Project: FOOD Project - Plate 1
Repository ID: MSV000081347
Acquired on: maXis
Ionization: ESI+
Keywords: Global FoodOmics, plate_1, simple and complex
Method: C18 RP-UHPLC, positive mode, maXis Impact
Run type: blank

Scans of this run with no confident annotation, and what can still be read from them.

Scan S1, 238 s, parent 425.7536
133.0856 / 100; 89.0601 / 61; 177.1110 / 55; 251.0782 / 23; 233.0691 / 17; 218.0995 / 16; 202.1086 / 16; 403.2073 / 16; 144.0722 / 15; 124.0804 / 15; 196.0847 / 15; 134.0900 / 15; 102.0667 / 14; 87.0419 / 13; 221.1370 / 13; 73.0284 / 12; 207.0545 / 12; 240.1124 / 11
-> By mass alone: 89.0601 C4H9O2+, 73.0284 C3H5O2+. No formula scored well. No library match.

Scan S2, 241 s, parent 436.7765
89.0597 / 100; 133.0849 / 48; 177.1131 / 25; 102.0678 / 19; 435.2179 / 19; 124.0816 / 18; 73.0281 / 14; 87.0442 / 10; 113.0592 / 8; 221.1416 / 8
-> By mass alone: 89.0597 C4H9O2+, 87.0442 C4H7O2+, 73.0281 C3H5O2+. No formula scored well. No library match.

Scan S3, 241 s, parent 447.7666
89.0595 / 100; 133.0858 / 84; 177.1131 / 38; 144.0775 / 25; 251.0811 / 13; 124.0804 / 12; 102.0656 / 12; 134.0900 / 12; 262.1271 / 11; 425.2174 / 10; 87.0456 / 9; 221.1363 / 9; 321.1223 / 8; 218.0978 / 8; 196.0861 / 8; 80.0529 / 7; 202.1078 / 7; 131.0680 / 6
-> By mass alone: 102.0656 C3H8N3O+, 89.0595 C4H9O2+. No formula scored well. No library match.

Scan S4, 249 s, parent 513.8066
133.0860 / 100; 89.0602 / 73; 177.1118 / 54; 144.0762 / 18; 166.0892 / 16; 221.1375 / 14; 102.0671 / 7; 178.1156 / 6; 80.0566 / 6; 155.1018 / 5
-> By mass alone: 144.0762 C5H10N3O2+, 133.0860 C6H13O3+, 89.0602 C4H9O2+. No formula scored well. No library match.

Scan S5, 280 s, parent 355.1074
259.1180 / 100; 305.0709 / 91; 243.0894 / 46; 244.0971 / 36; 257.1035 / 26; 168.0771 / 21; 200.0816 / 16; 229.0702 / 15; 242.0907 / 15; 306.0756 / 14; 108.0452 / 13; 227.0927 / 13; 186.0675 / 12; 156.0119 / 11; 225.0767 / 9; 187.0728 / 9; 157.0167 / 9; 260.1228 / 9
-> By mass alone: 108.0452 C6H6NO+. No formula scored well. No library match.

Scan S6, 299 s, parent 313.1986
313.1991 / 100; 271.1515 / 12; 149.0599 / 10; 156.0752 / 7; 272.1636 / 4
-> Best ion formula, uncertain: C15H30NaO5+.
Annotated peaks: 271.1515 C12H24NaO5+ loss of C3H6 | 313.1991 C15H30NaO5+ precursor

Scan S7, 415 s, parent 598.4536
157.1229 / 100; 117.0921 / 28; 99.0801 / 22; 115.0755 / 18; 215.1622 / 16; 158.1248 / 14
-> C30H64NO10+; most likely C30H60O10 as [M+NH4]+. No structure assigned.
Annotated peaks: 99.0801 C6H11O+ | 115.0755 C6H11O2+ | 157.1229 C9H17O2+
Possible structures for C30H60O10 [M+NH4]+ (probability): CCC(C)(C)C(=O)OCC(C)OCC(C)OCC(C)OCC(C)OCC(C)OCC(C)OCC(C)OCC(C)O 0.19 | C=CCOCC(C)OCC(C)OCC(C)OCC(C)OCC(C)OCC(C)OCC(C)OCC(C)OCC(C)O (in silico) 0.08 | C=CCOC(C)COC(C)COC(C)COC(C)COC(C)COC(C)COC(C)COC(C)COC(C)CO (in silico) 0.03 | other 0.70

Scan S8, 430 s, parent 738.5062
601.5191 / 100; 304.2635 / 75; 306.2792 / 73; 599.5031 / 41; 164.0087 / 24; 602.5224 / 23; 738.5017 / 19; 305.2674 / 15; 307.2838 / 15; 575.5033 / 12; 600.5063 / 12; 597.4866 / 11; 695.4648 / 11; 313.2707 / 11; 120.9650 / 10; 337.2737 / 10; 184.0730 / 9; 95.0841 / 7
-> Best ion formula, uncertain: C39H74NNaO8P+.
Annotated peaks: 164.0087 C2H8NNaO4P+ | 304.2635 C20H34NO+ | 306.2792 C20H36NO+ | 337.2737 C21H37O3+ | 695.4648 C37H69NaO8P+ loss of C2H5N | 738.5017 C39H74NNaO8P+ precursor

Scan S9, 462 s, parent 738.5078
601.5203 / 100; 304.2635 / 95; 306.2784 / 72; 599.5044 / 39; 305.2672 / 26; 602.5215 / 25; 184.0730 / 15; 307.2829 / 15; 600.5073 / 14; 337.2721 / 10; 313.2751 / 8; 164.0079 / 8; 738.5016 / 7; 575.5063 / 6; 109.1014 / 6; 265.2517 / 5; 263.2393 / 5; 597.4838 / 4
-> Probably PE 34:2, C39H74NO8P, as [M+Na]+.
Annotated peaks: 109.1014 C8H13+ | 164.0079 C2H8NNaO4P+ | 265.2517 C18H33O+ | 304.2635 C20H34NO+ | 306.2784 C20H36NO+ | 313.2751 C19H37O3+ | 597.4838 C37H66NaO4+ | 738.5016 C39H74NNaO8P+ precursor

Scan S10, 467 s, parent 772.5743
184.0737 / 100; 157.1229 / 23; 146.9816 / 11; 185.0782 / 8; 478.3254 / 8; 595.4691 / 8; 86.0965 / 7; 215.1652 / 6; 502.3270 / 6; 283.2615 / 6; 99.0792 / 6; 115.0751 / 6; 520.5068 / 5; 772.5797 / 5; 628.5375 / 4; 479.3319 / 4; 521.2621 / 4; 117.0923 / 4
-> By mass alone: 157.1229 C9H17O2+, 86.0965 C5H12N+. No formula scored well. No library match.

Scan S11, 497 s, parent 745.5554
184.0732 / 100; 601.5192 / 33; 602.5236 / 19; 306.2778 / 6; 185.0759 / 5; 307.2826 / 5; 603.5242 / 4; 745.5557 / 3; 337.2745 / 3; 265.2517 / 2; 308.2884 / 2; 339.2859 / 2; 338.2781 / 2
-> Best ion formula, uncertain: C41H79NO8P+.

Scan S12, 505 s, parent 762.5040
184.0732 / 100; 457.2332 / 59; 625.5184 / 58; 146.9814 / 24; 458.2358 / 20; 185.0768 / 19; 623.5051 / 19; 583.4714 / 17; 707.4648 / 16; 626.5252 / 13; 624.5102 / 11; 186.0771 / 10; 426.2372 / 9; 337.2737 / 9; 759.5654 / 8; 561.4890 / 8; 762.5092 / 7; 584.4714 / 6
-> Best ion formula, uncertain: C43H73NO8P+.
Annotated peaks: 337.2737 C21H37O3+ | 457.2332 C23H38O7P+ | 561.4890 C36H65O4+ | 623.5051 C41H67O4+ | 625.5184 C41H69O4+ | 707.4648 C40H68O8P+ loss of C3H5N | 762.5092 C43H73NO8P+ precursor

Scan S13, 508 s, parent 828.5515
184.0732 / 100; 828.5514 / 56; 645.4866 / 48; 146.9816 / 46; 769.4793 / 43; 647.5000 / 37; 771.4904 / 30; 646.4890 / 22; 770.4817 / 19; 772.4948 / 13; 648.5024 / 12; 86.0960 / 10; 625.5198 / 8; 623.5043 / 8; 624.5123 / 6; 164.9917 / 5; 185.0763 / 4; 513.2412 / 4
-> Best ion formula, uncertain: C46H80NNaO8P+. Likely class: Glycerophospholipids.
Annotated peaks: 86.0960 C5H12N+ | 146.9816 C2H5NaO4P+ | 164.9917 C2H7NaO5P+ | 623.5043 C41H67O4+ | 625.5198 C41H69O4+ | 769.4793 C43H71NaO8P+ loss of C3H9N | 771.4904 C43H73NaO8P+ loss of C3H7N | 828.5514 C46H80NNaO8P+ precursor

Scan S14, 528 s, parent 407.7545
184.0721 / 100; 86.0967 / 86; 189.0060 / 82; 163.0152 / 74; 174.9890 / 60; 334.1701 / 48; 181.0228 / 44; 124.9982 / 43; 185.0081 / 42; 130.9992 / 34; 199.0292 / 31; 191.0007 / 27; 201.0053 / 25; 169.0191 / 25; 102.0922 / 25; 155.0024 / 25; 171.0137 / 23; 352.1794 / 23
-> By mass alone: 102.0922 C5H12NO+, 86.0967 C5H12N+. No formula scored well. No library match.

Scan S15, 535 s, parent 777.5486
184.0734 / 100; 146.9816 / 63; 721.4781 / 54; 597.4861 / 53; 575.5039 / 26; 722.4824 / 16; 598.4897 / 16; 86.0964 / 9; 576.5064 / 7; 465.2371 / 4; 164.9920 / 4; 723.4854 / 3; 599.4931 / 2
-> Neutral losses: C6H12O6 to 597.4861. By mass alone: 86.0964 C5H12N+. No formula scored well. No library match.

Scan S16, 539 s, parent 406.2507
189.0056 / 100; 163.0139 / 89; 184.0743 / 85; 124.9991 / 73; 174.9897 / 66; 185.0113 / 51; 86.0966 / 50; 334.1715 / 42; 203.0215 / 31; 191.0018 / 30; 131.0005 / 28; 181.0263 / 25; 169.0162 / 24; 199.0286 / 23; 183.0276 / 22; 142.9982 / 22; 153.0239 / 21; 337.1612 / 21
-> By mass alone: 142.9982 C5H3O5+, 86.0966 C5H12N+. No formula scored well. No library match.

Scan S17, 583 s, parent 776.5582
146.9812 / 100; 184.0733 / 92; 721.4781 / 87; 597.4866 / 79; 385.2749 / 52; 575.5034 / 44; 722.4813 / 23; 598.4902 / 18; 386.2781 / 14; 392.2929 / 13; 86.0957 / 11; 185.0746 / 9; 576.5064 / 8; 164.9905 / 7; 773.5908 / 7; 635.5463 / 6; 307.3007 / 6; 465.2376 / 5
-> Best ion formula, uncertain: C45H79NO7P+.
Annotated peaks: 86.0957 C5H12N+ | 307.3007 C21H39O+ | 385.2749 C25H37O3+ | 465.2376 C25H38O6P+ | 575.5034 C37H67O4+

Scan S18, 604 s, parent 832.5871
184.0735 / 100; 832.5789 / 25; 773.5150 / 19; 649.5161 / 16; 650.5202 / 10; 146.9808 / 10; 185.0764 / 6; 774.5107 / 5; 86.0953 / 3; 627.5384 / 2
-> Best ion formula, uncertain: C46H84NNaO8P+.
Annotated peaks: 146.9808 C2H5NaO4P+ | 832.5789 C46H84NNaO8P+ precursor

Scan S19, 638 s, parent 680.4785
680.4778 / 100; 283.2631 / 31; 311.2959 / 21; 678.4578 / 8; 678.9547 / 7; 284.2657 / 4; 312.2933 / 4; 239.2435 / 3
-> Tentative formulas, best first: C35H72NO7P2+ (70% of fragment height). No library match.

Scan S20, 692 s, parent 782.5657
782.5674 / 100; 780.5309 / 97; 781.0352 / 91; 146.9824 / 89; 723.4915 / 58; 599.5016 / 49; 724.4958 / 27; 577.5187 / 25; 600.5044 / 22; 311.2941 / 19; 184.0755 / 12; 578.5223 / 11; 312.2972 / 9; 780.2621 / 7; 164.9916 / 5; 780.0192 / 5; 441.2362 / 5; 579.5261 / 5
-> The ion is C42H82NNaO8P+.
Annotated peaks: 146.9824 C2H5NaO4P+ | 164.9916 C2H7NaO5P+ | 311.2941 C20H39O2+ | 441.2362 C21H39NaO6P+ | 723.4915 C39H73NaO8P+ loss of C3H9N | 782.5674 C42H82NNaO8P+ precursor

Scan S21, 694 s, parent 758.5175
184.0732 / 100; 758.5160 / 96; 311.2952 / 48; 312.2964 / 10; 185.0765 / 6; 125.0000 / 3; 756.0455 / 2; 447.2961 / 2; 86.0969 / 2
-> Probably PC 36:7, C44H74NO8P, as [M+H-H2O]+.
Annotated peaks: 311.2952 C20H39O2+ | 758.5160 C44H73NO7P+ precursor
